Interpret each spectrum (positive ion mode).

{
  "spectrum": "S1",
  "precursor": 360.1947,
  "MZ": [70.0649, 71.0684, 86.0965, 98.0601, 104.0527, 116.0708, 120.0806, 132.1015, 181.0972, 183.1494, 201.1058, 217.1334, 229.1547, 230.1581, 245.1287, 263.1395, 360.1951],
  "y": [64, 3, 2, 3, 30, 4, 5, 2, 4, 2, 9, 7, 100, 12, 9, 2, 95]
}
C16H30N3O4S+; most likely C16H29N3O4S as [M+H]+. No structure assigned. Class: Carboxylic acids and derivatives. Retention 209 s.
Candidates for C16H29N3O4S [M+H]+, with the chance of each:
20% Met-Pro-Leu, CSCCC(N)C(=O)N1CCCC1C(=O)NC(CC(C)C)C(=O)O
17% Met-Pro-Ile, CCC(C)C(NC(=O)C1CCCN1C(=O)C(N)CCSC)C(=O)O
63% other

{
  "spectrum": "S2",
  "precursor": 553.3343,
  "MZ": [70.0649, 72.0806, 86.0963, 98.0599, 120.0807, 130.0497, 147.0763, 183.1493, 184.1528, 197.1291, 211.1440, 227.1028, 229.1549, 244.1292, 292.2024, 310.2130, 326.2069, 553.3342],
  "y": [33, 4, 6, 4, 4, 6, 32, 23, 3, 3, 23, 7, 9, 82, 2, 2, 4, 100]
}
Tentatively CC(C)CC(N)C(=O)N1CCCC1C(=O)NC(C(=O)N1CCCC1C(=O)NC(CCC(N)=O)C(=O)O)C(C)C or a related isomer (C26H44N6O7, [M+H]+). Retention 209 s.
Candidates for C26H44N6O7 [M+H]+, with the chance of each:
54% CC(C)CC(N)C(=O)N1CCCC1C(=O)NC(C(=O)N1CCCC1C(=O)NC(CCC(N)=O)C(=O)O)C(C)C
46% other

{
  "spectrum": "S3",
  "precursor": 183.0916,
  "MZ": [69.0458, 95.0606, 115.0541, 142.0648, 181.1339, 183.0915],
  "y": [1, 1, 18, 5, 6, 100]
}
Tentatively Harman, Cc1nccc2c1[nH]c1ccccc12 or a related isomer (C12H10N2, [M+H]+). Retention 210 s.
Candidates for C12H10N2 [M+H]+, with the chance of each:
48% Harman, Cc1nccc2c1[nH]c1ccccc12
3% 2-(4-ethenyl-1H-indol-3-yl)acetonitrile, C=Cc1cccc2[nH]cc(CC#N)c12
49% other

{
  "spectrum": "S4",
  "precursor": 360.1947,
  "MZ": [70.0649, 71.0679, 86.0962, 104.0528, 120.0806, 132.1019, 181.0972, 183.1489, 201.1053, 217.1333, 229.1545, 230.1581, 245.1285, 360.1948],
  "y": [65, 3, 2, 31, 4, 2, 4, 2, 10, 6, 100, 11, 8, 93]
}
C16H30N3O4S+; most likely C16H29N3O4S as [M+H]+. No structure assigned. Class: Carboxylic acids and derivatives. Retention 211 s.
Candidates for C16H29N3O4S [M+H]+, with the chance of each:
20% Met-Pro-Leu, CSCCC(N)C(=O)N1CCCC1C(=O)NC(CC(C)C)C(=O)O
17% Met-Pro-Ile, CCC(C)C(NC(=O)C1CCCN1C(=O)C(N)CCSC)C(=O)O
63% other

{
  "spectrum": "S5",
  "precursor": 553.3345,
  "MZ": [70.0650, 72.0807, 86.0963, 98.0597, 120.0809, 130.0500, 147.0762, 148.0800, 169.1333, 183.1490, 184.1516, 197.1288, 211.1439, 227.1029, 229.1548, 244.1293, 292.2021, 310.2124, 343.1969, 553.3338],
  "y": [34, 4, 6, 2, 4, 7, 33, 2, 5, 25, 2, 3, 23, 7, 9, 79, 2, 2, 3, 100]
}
Tentatively CC(C)CC(N)C(=O)N1CCCC1C(=O)NC(C(=O)N1CCCC1C(=O)NC(CCC(N)=O)C(=O)O)C(C)C or a related isomer (C26H44N6O7, [M+H]+). Retention 211 s.
Candidates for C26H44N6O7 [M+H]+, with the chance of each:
54% CC(C)CC(N)C(=O)N1CCCC1C(=O)NC(C(=O)N1CCCC1C(=O)NC(CCC(N)=O)C(=O)O)C(C)C
46% other

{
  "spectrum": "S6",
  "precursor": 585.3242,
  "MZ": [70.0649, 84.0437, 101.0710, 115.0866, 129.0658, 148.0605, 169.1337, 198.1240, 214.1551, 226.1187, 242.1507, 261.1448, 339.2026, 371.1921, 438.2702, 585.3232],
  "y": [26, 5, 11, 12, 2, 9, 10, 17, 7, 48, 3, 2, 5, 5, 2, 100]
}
Tentatively CC(C)CC(NC(=O)C(CCC(N)=O)NC(=O)C1CCCN1C(=O)C(N)C(C)C)C(=O)NC(CCC(=O)O)C(=O)O or a related isomer (C26H44N6O9, [M+H]+). Class: Polypeptides. Retention 212 s.
Candidates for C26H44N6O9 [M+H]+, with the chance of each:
11% CC(C)CC(NC(=O)C(CCC(N)=O)NC(=O)C1CCCN1C(=O)C(N)C(C)C)C(=O)NC(CCC(=O)O)C(=O)O
89% other

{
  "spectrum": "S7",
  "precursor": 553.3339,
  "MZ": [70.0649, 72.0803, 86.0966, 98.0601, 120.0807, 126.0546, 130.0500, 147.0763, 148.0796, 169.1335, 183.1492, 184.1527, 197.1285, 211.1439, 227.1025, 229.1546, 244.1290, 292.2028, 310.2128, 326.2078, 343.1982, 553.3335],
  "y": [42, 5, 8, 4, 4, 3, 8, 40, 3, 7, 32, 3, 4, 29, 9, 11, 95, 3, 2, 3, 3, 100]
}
Tentatively CC(C)CC(N)C(=O)N1CCCC1C(=O)NC(C(=O)N1CCCC1C(=O)NC(CCC(N)=O)C(=O)O)C(C)C or a related isomer (C26H44N6O7, [M+H]+). Retention 212 s.
Candidates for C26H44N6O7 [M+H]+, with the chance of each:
54% CC(C)CC(N)C(=O)N1CCCC1C(=O)NC(C(=O)N1CCCC1C(=O)NC(CCC(N)=O)C(=O)O)C(C)C
46% other

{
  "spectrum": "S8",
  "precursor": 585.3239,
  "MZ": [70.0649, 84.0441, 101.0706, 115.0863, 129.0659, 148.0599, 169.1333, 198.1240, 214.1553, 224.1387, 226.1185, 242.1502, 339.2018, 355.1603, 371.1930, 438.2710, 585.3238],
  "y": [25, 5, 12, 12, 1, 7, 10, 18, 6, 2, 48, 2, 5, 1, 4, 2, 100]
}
Tentatively CC(C)CC(NC(=O)C(CCC(N)=O)NC(=O)C1CCCN1C(=O)C(N)C(C)C)C(=O)NC(CCC(=O)O)C(=O)O or a related isomer (C26H44N6O9, [M+H]+). Class: Polypeptides. Retention 212 s.
Candidates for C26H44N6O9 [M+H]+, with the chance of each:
11% CC(C)CC(NC(=O)C(CCC(N)=O)NC(=O)C1CCCN1C(=O)C(N)C(C)C)C(=O)NC(CCC(=O)O)C(=O)O
89% other

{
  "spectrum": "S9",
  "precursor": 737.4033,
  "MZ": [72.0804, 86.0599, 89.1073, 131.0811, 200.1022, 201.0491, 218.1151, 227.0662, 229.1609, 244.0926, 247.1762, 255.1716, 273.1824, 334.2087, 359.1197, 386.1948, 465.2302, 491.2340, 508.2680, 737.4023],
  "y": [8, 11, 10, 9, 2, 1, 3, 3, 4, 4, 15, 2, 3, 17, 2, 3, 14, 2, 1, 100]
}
Low-mass fragments fit 131.0811 C5H11N2O2+, 89.1073 C4H13N2+, 86.0599 C4H8NO+, 72.0804 C4H10N+. Retention 213 s.

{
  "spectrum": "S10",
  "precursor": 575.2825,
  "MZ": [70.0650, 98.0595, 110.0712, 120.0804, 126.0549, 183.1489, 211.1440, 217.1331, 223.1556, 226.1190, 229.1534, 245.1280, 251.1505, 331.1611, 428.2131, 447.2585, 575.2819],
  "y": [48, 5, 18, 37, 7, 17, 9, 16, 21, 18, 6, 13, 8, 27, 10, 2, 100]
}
[M+H]+ of C27H38N6O8; probably NC(=O)CCC(NC(=O)C1CCCN1C(=O)C1CCCN1C(=O)C(N)Cc1ccccc1)C(=O)NC(CO)C(=O)O or a near isomer. Class: Polypeptides. Retention 213 s.
Candidates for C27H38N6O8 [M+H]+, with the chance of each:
73% NC(=O)CCC(NC(=O)C1CCCN1C(=O)C1CCCN1C(=O)C(N)Cc1ccccc1)C(=O)NC(CO)C(=O)O
27% other

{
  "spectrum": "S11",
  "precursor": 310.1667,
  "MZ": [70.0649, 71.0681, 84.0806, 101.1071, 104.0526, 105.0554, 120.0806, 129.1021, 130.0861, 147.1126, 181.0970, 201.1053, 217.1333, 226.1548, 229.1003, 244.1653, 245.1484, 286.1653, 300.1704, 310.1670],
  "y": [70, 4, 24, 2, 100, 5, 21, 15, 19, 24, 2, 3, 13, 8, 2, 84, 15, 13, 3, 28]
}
Low-mass fragments fit 130.0861 C6H12NO2+, 129.1021 C6H13N2O+, 120.0806 C8H10N+, 84.0806 C5H10N+, 70.0649 C4H8N+. Retention 213 s.

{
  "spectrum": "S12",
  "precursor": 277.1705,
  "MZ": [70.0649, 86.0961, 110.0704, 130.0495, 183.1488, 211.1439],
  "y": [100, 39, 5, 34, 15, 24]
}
Low-mass fragments fit 86.0961 C5H12N+, 70.0649 C4H8N+. Retention 214 s.

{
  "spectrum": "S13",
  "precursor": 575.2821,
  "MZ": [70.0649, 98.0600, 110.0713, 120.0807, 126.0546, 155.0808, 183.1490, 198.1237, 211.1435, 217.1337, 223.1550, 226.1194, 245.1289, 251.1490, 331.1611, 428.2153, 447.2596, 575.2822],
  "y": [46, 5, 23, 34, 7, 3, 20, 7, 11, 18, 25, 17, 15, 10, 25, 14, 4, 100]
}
[M+H]+ of C27H38N6O8; probably NC(=O)CCC(NC(=O)C1CCCN1C(=O)C1CCCN1C(=O)C(N)Cc1ccccc1)C(=O)NC(CO)C(=O)O or a near isomer. Class: Polypeptides. Retention 214 s.
Candidates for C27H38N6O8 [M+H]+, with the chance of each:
73% NC(=O)CCC(NC(=O)C1CCCN1C(=O)C1CCCN1C(=O)C(N)Cc1ccccc1)C(=O)NC(CO)C(=O)O
27% other

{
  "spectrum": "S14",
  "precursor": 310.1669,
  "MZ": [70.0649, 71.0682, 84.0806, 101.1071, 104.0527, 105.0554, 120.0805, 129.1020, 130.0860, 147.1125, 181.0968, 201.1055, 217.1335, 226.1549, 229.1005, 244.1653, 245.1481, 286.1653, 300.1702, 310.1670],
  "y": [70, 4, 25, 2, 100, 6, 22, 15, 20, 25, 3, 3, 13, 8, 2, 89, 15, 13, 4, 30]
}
Low-mass fragments fit 130.0860 C6H12NO2+, 129.1020 C6H13N2O+, 120.0805 C8H10N+, 84.0806 C5H10N+, 70.0649 C4H8N+. Retention 216 s.

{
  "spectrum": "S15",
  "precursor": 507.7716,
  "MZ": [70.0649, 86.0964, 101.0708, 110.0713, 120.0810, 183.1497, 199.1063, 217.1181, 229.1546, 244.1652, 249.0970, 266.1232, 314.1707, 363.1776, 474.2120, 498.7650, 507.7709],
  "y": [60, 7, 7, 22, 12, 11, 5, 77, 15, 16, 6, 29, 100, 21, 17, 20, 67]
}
Low-mass fragments fit 120.0810 C8H10N+, 110.0713 C5H8N3+, 101.0708 C4H9N2O+, 86.0964 C5H12N+, 70.0649 C4H8N+. Retention 218 s.

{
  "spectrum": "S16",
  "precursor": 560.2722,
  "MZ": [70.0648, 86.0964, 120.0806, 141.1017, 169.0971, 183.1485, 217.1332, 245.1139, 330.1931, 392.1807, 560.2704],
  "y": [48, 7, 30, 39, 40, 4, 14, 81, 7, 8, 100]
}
[M+H]+ of C27H37N5O8; probably CC(N)C(=O)N1CCCC1C(=O)NC(Cc1ccccc1)C(=O)N1CCCC1C(=O)NC(CCC(=O)O)C(=O)O or a near isomer. Retention 221 s.
Candidates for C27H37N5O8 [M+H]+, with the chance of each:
71% CC(N)C(=O)N1CCCC1C(=O)NC(Cc1ccccc1)C(=O)N1CCCC1C(=O)NC(CCC(=O)O)C(=O)O
29% other

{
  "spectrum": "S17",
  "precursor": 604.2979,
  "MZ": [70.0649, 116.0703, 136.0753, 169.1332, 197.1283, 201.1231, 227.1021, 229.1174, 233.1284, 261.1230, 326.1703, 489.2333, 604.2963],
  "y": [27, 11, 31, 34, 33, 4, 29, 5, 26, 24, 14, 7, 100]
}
[M+H]+ of C29H41N5O9; probably beta-casochemotide-1, CC(C)C(NC(=O)C1CCCN1C(=O)C(N)Cc1ccc(O)cc1)C(=O)NC(CCC(=O)O)C(=O)N1CCCC1C(=O)O or a near isomer. Class: Polypeptides. Retention 221 s.
Candidates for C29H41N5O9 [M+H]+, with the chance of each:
75% beta-casochemotide-1, CC(C)C(NC(=O)C1CCCN1C(=O)C(N)Cc1ccc(O)cc1)C(=O)NC(CCC(=O)O)C(=O)N1CCCC1C(=O)O
25% other

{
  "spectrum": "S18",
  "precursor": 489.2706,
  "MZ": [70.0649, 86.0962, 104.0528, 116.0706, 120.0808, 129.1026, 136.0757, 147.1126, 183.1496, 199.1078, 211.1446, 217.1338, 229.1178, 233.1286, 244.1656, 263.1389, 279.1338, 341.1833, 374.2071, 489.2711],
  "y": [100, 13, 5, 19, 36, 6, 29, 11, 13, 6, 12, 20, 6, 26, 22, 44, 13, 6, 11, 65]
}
Tentatively CC(C)CC(N)C(=O)N1CCCC1C(=O)NC(Cc1ccc(O)cc1)C(=O)N1CCCC1C(=O)O or a related isomer (C25H36N4O6, [M+H]+). Retention 222 s.
Candidates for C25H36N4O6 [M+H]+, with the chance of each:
37% CC(C)CC(N)C(=O)N1CCCC1C(=O)NC(Cc1ccc(O)cc1)C(=O)N1CCCC1C(=O)O
5% CCC(C)C(N)C(=O)N1CCCC1C(=O)NC(Cc1ccc(O)cc1)C(=O)N1CCCC1C(=O)O (in silico)
58% other

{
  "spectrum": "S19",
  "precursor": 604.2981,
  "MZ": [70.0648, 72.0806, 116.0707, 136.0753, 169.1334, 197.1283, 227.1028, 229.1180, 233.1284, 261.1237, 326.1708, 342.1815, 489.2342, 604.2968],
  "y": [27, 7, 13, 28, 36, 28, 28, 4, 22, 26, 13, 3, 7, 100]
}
[M+H]+ of C29H41N5O9; probably beta-casochemotide-1, CC(C)C(NC(=O)C1CCCN1C(=O)C(N)Cc1ccc(O)cc1)C(=O)NC(CCC(=O)O)C(=O)N1CCCC1C(=O)O or a near isomer. Class: Polypeptides. Retention 222 s.
Candidates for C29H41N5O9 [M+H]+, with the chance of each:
76% beta-casochemotide-1, CC(C)C(NC(=O)C1CCCN1C(=O)C(N)Cc1ccc(O)cc1)C(=O)NC(CCC(=O)O)C(=O)N1CCCC1C(=O)O
24% other

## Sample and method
Organism: Burkholderia cenocepacia
Instrument: impact II
Sample: dose: 30 uM; extract: C18 solid-phase extraction; strain: K56-2; time: 24 h; medium: LB
Project: Burkholderia trimethoprim SCFM2vsLB
Keywords: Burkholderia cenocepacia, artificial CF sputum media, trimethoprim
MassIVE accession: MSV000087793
